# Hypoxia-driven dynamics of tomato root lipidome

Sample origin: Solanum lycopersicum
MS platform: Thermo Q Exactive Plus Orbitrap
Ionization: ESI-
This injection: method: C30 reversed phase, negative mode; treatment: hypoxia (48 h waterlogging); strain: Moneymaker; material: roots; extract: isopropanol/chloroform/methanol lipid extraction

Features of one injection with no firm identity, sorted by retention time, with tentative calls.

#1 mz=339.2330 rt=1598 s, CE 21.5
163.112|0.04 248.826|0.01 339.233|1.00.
Likely 2,2`-Methylenebis(6-tert-butyl-p-cresol), Cc1cc(Cc2cc(C)cc(C(C)(C)C)c2O)c(O)c(C(C)(C)C)c1 (C23H32O2, [M-H]-).

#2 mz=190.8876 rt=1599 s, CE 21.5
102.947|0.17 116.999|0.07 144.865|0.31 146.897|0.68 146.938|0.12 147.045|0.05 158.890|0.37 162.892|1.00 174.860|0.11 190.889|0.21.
Likely inorganic or metal-containing ion. The spectrum may be mixed.

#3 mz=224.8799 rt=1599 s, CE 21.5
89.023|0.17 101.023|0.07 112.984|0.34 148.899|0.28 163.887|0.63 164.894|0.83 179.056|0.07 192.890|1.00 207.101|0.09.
Likely inorganic or metal-containing ion.

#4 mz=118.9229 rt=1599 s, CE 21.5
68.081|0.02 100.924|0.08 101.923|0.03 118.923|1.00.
Likely inorganic or metal-containing ion. A better scan would help confirm this. The spectrum may be mixed.

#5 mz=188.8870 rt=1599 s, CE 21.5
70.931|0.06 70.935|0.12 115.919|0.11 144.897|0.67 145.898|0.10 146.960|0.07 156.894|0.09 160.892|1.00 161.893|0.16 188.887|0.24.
Likely inorganic or metal-containing ion.

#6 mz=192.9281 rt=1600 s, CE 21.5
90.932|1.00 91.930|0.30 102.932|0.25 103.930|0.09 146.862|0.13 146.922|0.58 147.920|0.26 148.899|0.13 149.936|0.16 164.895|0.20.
Likely inorganic or metal-containing ion.

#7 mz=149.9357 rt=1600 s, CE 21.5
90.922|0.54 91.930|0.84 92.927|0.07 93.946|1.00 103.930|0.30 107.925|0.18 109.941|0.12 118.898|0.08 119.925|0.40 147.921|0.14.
Likely inorganic or metal-containing ion.

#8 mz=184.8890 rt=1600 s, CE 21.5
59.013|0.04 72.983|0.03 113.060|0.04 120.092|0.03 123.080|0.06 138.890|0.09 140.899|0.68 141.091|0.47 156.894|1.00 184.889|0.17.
Mass differences fit CO to 156.894, CO2 to 140.899. No confident formula. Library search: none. The spectrum may be mixed.

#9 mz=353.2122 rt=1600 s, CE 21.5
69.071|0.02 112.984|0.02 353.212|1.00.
Best ion formula, uncertain: C23H29O3-. A better scan would help confirm this.

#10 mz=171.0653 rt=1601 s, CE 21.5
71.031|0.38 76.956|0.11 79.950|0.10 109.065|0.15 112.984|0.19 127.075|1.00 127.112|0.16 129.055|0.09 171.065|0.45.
Mass differences fit CO2 to 127.075. No confident formula. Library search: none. The spectrum may be mixed.

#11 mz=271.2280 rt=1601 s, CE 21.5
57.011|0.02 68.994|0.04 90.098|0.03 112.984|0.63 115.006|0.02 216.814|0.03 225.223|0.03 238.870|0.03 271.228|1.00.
Best ion formula, uncertain: C16H31O3-. A better scan would help confirm this. The spectrum may be mixed.

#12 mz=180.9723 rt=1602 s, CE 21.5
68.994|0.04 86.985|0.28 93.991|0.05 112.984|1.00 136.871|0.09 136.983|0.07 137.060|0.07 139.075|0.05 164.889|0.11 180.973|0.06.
Likely inorganic or metal-containing ion. The spectrum may be mixed.

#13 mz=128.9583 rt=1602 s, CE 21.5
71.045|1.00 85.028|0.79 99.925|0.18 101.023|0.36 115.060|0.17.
Likely inorganic or metal-containing ion. A better scan would help confirm this. The spectrum may be mixed.

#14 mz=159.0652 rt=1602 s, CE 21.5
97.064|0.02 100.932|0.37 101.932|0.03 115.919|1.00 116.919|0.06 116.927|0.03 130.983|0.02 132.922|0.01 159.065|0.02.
Likely inorganic or metal-containing ion. The spectrum may be mixed.

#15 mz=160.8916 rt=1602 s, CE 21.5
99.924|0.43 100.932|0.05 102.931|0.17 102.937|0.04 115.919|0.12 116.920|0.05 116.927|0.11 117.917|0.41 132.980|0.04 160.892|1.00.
Likely inorganic or metal-containing ion. The spectrum may be mixed.

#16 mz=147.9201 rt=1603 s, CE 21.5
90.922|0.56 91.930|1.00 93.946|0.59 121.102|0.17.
Likely inorganic or metal-containing ion. A better scan would help confirm this.

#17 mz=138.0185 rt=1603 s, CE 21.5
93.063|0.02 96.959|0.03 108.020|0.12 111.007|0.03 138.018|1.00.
Likely inorganic or metal-containing ion. A better scan would help confirm this.

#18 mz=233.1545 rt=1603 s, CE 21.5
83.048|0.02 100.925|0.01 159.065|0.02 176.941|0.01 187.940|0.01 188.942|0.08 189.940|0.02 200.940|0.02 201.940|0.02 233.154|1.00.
Likely inorganic or metal-containing ion.

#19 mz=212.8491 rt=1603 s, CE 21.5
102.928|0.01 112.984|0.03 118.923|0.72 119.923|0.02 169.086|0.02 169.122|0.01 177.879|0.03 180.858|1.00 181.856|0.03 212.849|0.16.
Likely inorganic or metal-containing ion. The spectrum may be mixed.

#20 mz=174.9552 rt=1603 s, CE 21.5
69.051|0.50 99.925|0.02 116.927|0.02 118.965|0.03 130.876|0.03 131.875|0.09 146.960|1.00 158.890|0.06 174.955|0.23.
Likely inorganic or metal-containing ion. A better scan would help confirm this.

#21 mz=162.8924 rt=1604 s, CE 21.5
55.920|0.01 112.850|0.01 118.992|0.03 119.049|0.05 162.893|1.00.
Likely inorganic or metal-containing ion. A better scan would help confirm this.

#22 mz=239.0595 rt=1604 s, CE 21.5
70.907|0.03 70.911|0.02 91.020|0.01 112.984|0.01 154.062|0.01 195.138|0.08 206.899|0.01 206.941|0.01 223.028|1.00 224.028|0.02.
Formula candidates: C11H12ClN2O2- (score 0.36, explains 43%); C8H15O6S- (score 0.16, explains 43%). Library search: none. The spectrum may be mixed.

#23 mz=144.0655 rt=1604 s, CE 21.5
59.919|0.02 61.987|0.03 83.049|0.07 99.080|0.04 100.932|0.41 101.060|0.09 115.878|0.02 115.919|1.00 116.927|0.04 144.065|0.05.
Likely inorganic or metal-containing ion.

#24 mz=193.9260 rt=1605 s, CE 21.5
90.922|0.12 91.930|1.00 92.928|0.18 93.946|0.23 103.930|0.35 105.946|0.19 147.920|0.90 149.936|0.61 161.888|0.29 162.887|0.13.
Likely inorganic or metal-containing ion.

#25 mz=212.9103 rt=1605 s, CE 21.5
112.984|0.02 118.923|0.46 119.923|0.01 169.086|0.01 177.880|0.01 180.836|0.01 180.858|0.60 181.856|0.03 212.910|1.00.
Likely inorganic or metal-containing ion.

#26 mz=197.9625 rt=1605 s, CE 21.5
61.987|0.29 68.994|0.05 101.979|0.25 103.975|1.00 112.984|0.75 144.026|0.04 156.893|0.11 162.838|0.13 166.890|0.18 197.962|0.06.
Likely inorganic or metal-containing ion.

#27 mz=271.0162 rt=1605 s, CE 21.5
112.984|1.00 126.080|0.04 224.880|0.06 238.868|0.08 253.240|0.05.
Likely inorganic or metal-containing ion.

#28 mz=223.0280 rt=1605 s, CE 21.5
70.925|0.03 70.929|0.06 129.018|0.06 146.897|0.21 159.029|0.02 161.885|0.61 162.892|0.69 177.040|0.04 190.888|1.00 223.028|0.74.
Likely inorganic or metal-containing ion. The spectrum may be mixed.

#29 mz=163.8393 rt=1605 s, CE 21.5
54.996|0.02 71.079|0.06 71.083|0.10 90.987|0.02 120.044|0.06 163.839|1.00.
Likely inorganic or metal-containing ion. A better scan would help confirm this.

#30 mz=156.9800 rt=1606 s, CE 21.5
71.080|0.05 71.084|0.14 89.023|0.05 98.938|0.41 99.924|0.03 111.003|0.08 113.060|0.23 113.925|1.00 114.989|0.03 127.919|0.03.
Likely inorganic or metal-containing ion. The spectrum may be mixed.

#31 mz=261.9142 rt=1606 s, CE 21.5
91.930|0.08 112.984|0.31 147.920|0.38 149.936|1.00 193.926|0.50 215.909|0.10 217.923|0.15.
Likely inorganic or metal-containing ion.

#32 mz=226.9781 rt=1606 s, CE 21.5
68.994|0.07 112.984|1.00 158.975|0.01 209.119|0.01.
Likely inorganic or metal-containing ion. A better scan would help confirm this.

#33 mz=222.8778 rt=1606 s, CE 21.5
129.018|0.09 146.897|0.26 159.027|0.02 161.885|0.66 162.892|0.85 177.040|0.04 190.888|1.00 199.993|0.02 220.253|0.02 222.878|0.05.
Likely inorganic or metal-containing ion.

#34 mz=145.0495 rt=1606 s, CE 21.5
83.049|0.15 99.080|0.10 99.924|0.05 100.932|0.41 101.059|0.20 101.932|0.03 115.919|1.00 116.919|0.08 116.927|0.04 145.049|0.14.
Likely inorganic or metal-containing ion. The spectrum may be mixed.
